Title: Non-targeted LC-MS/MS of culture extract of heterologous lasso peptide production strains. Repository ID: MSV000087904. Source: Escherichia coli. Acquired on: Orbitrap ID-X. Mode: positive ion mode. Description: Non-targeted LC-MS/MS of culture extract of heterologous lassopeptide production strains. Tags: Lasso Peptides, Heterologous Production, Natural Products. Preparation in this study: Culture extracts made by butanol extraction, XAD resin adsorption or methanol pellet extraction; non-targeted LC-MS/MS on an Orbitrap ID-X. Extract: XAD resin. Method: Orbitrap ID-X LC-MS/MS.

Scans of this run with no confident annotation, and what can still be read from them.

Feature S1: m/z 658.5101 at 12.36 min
87.0440 (int. 8.5) C4H7O2+; 89.0596 (int. 100.0) C4H9O2+; 133.0859 (int. 63.9); 177.1122 (int. 13.7) C8H17O4+; 221.1385 (int. 3.5);
459.2798 (int. 28.5) C20H43O11+
Assignment: Ion C33H72NO11+, likely [M+NH4]+ of C33H68O11; structure open. Likely class: Organooxygen compounds. Estimated probability 0.78.
Possible structures for C33H68O11 [M+NH4]+ (probability): C13-Alcohol-10-ethoxylate, CCCCCCCCCCCCCOCCOCCOCCOCCOCCOCCOCCOCCOCCOCCO: 0.23; CCCCCCCCCCCC(C)OCCOCCOCCOCCOCCOCCOCCOCCOCCOCCO: 0.20; CC(C)CCCCCCCCCCOCCOCCOCCOCCOCCOCCOCCOCCOCCOCCO: 0.05; something else: 0.52

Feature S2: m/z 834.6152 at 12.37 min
89.0596 (int. 100.0) C4H9O2+; 95.0856 (int. 3.0); 103.0389 (int. 4.7) C4H7O3+; 117.0909 (int. 4.8) C6H13O2+; 131.0703 (int. 8.1) C6H11O3+;
133.0859 (int. 89.0); 175.0962 (int. 4.2) C8H15O4+; 177.1124 (int. 23.3) C8H17O4+; 221.1388 (int. 6.5) C10H21O5+; 549.4909 (int. 7.8);
561.4914 (int. 7.5); 563.5058 (int. 12.9); 635.3873 (int. 24.0) C28H59O15+; 834.6198 (int. 11.3) C41H88NO15+ precursor
Assignment: Ion C41H88NO15+, likely [M+NH4]+ of C41H84O15; structure open. Likely class: Organooxygen compounds. This scan alone may not settle the call. Estimated probability 0.75.
Possible structures for C41H84O15 [M+NH4]+ (probability): CCCCCCCCCCCCCOCCOCCOCCOCCOCCOCCOCCOCCOCCOCCOCCOCCOCCOCCO: 0.35; CC(C)CCCCCCCCCCOCCOCCOCCOCCOCCOCCOCCOCCOCCOCCOCCOCCOCCOCCO: 0.03; something else: 0.62

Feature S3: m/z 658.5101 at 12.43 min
87.0440 (int. 9.2) C4H7O2+; 89.0597 (int. 100.0) C4H9O2+; 133.0860 (int. 65.4); 157.1225 (int. 3.1); 177.1123 (int. 14.7) C8H17O4+;
221.1387 (int. 3.5); 459.2800 (int. 28.5) C20H43O11+
Assignment: Ion C33H72NO11+, likely [M+NH4]+ of C33H68O11; structure open. Likely class: Organooxygen compounds. Estimated probability 0.78.
Possible structures for C33H68O11 [M+NH4]+ (probability): C13-Alcohol-10-ethoxylate, CCCCCCCCCCCCCOCCOCCOCCOCCOCCOCCOCCOCCOCCOCCO: 0.23; CCCCCCCCCCCC(C)OCCOCCOCCOCCOCCOCCOCCOCCOCCOCCO: 0.20; CC(C)CCCCCCCCCCOCCOCCOCCOCCOCCOCCOCCOCCOCCOCCO: 0.05; something else: 0.52

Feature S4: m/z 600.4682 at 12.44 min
87.0440 (int. 6.5) C4H7O2+; 89.0597 (int. 100.0) C4H9O2+; 133.0859 (int. 62.4); 177.1123 (int. 13.5) C8H17O4+; 221.1386 (int. 3.1);
371.2284 (int. 3.2); 415.2541 (int. 31.3) C18H39O10+
Assignment: [M+NH4]+ of C30H62O10; probably Polidocanol, CCCCCCCCCCCCOCCOCCOCCOCCOCCOCCOCCOCCOCCO or a near isomer. Likely class: Organooxygen compounds. Estimated probability 0.86.
Possible structures for C30H62O10 [M+NH4]+ (probability): Polidocanol, CCCCCCCCCCCCOCCOCCOCCOCCOCCOCCOCCOCCOCCO: 0.86; something else: 0.14

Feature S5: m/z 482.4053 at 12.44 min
89.0596 (int. 100.0); 133.0859 (int. 55.9); 177.1122 (int. 12.2); 195.1227 (int. 5.5) C8H19O5+; 239.1492 (int. 5.2) C10H23O6+;
283.1754 (int. 57.8) C12H27O7+
Assignment: Ion C25H56NO7+, likely [M+NH4]+ of C25H52O7; structure open. Likely class: Organooxygen compounds. Estimated probability 0.89.
Possible structures for C25H52O7 [M+NH4]+ (probability): CCCCCCCCCCCCCOCCOCCOCCOCCOCCOCCO: 0.27; CCCCCCCCCCCC(C)OCCOCCOCCOCCOCCOCCO (in silico): 0.08; something else: 0.65

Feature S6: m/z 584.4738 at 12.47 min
87.0441 (int. 4.6) C4H7O2+; 89.0597 (int. 100.0) C4H9O2+; 133.0860 (int. 59.5); 177.1123 (int. 13.2) C8H17O4+; 283.1757 (int. 3.9);
327.2019 (int. 3.5); 371.2280 (int. 39.7) C16H35O9+
Assignment: [M+NH4]+ of C30H62O9; a weak lead is CCCCCCCCCCCCCCOCCOCCOCCOCCOCCOCCOCCOCCO or something close to it. Likely class: Organooxygen compounds. Estimated probability 0.60.
Possible structures for C30H62O9 [M+NH4]+ (probability): CCCCCCCCCCCCCCOCCOCCOCCOCCOCCOCCOCCOCCO: 0.60; something else: 0.40

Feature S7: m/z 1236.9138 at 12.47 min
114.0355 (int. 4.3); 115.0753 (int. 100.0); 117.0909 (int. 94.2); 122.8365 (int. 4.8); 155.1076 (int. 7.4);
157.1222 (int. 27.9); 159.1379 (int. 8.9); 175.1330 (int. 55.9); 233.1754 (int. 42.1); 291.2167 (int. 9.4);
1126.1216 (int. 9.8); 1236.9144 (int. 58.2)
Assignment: Fragments with one fitting formula: 159.1379 C9H19O2+, 157.1222 C9H17O2+, 117.0909 C6H13O2+, 115.0753 C6H11O2+.

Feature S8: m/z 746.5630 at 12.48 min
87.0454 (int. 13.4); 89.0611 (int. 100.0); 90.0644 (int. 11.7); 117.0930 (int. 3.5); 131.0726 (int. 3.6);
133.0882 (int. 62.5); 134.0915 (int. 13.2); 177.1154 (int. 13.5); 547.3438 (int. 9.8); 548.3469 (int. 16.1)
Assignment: Tentative composition C37H80NO13+.

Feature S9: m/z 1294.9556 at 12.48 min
115.0754 (int. 63.4) C6H11O2+; 117.0911 (int. 13.9) C6H13O2+; 157.1225 (int. 100.0) C9H17O2+; 159.1383 (int. 7.1) C9H19O2+; 175.1324 (int. 8.1) C9H19O3+;
215.1643 (int. 11.3) C12H23O3+; 233.1753 (int. 11.8) C12H25O4+; 239.9169 (int. 4.8); 531.5720 (int. 5.3); 591.1450 (int. 5.2);
1294.9576 (int. 34.8) C66H136NO22+ precursor
Assignment: Tentative composition C66H136NO22+. This ion alone may not settle the call. Estimated probability 0.79.

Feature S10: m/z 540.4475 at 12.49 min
87.0440 (int. 3.5); 89.0596 (int. 100.0); 133.0859 (int. 65.0); 177.1122 (int. 11.7); 239.1491 (int. 4.8) C10H23O6+;
283.1753 (int. 4.7) C12H27O7+; 327.2010 (int. 53.2) C14H31O8+
Assignment: [M+NH4]+ of C28H58O8; a weak lead is CCCCCCCCCCCCCCOCCOCCOCCOCCOCCOCCOCCO or something close to it. Likely class: Organooxygen compounds. Estimated probability 0.61.
Possible structures for C28H58O8 [M+NH4]+ (probability): CCCCCCCCCCCCCCOCCOCCOCCOCCOCCOCCOCCO: 0.61; something else: 0.39

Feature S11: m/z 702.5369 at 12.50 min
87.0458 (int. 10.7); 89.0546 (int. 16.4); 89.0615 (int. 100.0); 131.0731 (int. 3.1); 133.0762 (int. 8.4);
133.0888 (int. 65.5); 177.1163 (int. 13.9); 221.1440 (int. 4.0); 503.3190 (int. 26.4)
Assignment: Tentative composition C35H76NO12+. Much of the strong signal is not assigned to this ion.

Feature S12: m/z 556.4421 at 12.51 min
87.0440 (int. 4.5) C4H7O2+; 89.0597 (int. 100.0) C4H9O2+; 133.0860 (int. 63.6); 177.1124 (int. 13.3) C8H17O4+; 283.1760 (int. 3.8);
327.2018 (int. 3.9); 371.2281 (int. 37.3) C16H35O9+
Assignment: [M+NH4]+ of C28H58O9; probably Octaethylene glycol monododecyl ether, CCCCCCCCCCCCOCCOCCOCCOCCOCCOCCOCCOCCO or a near isomer. Likely class: Organooxygen compounds. Estimated probability 0.75.
Possible structures for C28H58O9 [M+NH4]+ (probability): Octaethylene glycol monododecyl ether, CCCCCCCCCCCCOCCOCCOCCOCCOCCOCCOCCOCCO: 0.75; something else: 0.25

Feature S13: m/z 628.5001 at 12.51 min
87.0437 (int. 24.1) C4H7O2+; 89.0593 (int. 100.0) C4H9O2+; 97.0645 (int. 3.6); 99.0800 (int. 7.2) C6H11O+; 115.0749 (int. 11.7) C6H11O2+;
117.0906 (int. 13.3) C6H13O2+; 133.0856 (int. 63.0); 175.1325 (int. 4.6) C9H19O3+; 177.1119 (int. 15.2) C8H17O4+; 221.1385 (int. 4.1) C10H21O5+;
233.1746 (int. 4.6) C12H25O4+; 371.2277 (int. 3.2); 415.2543 (int. 34.4) C18H39O10+
Assignment: [M+NH4]+ of C32H66O10; a weak lead is CCCCCCCCCCCCCCOCCOCCOCCOCCOCCOCCOCCOCCOCCO or something close to it. Likely class: Organooxygen compounds. Estimated probability 0.63.
Possible structures for C32H66O10 [M+NH4]+ (probability): CCCCCCCCCCCCCCOCCOCCOCCOCCOCCOCCOCCOCCOCCO: 0.63; something else: 0.37

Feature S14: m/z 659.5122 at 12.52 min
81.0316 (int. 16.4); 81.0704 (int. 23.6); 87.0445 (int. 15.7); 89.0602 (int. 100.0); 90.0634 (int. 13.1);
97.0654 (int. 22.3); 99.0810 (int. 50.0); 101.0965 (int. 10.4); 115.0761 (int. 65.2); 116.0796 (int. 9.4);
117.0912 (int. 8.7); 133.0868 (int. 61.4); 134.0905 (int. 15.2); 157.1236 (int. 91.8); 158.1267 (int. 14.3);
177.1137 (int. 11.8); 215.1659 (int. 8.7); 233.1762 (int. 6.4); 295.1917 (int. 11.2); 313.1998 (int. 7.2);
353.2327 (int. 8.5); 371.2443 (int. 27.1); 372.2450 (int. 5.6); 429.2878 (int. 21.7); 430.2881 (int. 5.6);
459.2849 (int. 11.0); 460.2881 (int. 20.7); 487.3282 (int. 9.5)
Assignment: Fragments with one fitting formula: 117.0912 C6H13O2+, 101.0965 C6H13O+, 99.0810 C6H11O+, 97.0654 C6H9O+, 89.0602 C4H9O2+, 87.0445 C4H7O2+, 81.0704 C6H9+.

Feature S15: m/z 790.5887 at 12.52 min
87.0436 (int. 14.9) C4H7O2+; 89.0593 (int. 100.0) C4H9O2+; 117.0905 (int. 4.0); 131.0699 (int. 5.8) C6H11O3+; 133.0855 (int. 86.4);
175.0962 (int. 4.3) C8H15O4+; 177.1118 (int. 22.4) C8H17O4+; 221.1383 (int. 6.0) C10H21O5+; 547.3333 (int. 3.2); 591.3584 (int. 32.7) C26H55O14+;
790.5869 (int. 10.4) C39H84NO14+ precursor
Assignment: Ion C39H84NO14+, likely [M+NH4]+ of C39H80O14; structure open. Likely class: Organooxygen compounds. Estimated probability 0.77.
Possible structures for C39H80O14 [M+NH4]+ (probability): CCCCCCCCCCCCCOCCOCCOCCOCCOCCOCCOCCOCCOCCOCCOCCOCCOCCO: 0.30; CCCCCCCCCCCC(C)OCCOCCOCCOCCOCCOCCOCCOCCOCCOCCOCCOCCOCCO (in silico): 0.04; CC(C)CCCCCCCCCCOCCOCCOCCOCCOCCOCCOCCOCCOCCOCCOCCOCCOCCO: 0.04; something else: 0.62

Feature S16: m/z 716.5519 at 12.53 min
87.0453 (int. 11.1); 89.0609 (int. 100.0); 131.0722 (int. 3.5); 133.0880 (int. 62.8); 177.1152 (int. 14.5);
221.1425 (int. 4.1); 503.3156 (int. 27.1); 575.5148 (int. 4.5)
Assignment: Tentative composition C36H78NO12+. This scan alone may not settle the call.

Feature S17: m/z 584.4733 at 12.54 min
87.0440 (int. 4.8) C4H7O2+; 89.0597 (int. 100.0) C4H9O2+; 133.0859 (int. 61.3); 177.1122 (int. 13.7) C8H17O4+; 221.1385 (int. 3.1);
283.1756 (int. 4.7) C12H27O7+; 327.2014 (int. 4.1) C14H31O8+; 371.2278 (int. 42.4) C16H35O9+
Assignment: [M+NH4]+ of C30H62O9; a weak lead is CCCCCCCCCCCCCCOCCOCCOCCOCCOCCOCCOCCOCCO or something close to it. Likely class: Organooxygen compounds. Estimated probability 0.60.
Possible structures for C30H62O9 [M+NH4]+ (probability): CCCCCCCCCCCCCCOCCOCCOCCOCCOCCOCCOCCOCCO: 0.60; something else: 0.40

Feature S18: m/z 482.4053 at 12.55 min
89.0597 (int. 100.0); 133.0859 (int. 57.3); 177.1122 (int. 12.8); 195.1227 (int. 5.0) C8H19O5+; 239.1490 (int. 4.8) C10H23O6+;
283.1751 (int. 62.6) C12H27O7+
Assignment: Ion C25H56NO7+, likely [M+NH4]+ of C25H52O7; structure open. Likely class: Organooxygen compounds. Estimated probability 0.89.
Possible structures for C25H52O7 [M+NH4]+ (probability): CCCCCCCCCCCCCOCCOCCOCCOCCOCCOCCO: 0.27; CCCCCCCCCCCC(C)OCCOCCOCCOCCOCCOCCO (in silico): 0.08; something else: 0.65

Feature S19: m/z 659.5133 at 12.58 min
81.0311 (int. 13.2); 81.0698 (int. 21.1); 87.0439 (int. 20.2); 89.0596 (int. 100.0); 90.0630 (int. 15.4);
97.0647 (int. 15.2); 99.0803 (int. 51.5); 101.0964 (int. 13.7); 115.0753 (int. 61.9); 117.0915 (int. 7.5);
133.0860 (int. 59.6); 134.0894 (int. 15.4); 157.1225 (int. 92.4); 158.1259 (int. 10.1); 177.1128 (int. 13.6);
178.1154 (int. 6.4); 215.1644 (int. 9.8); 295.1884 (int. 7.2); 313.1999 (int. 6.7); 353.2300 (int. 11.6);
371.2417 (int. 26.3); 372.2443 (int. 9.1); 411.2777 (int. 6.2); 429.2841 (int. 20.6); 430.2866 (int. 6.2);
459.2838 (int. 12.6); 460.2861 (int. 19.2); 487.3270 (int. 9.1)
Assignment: Tentative composition C33H72NO11+. What was isolated is the M+1 isotope of that ion. Estimated probability 0.64.
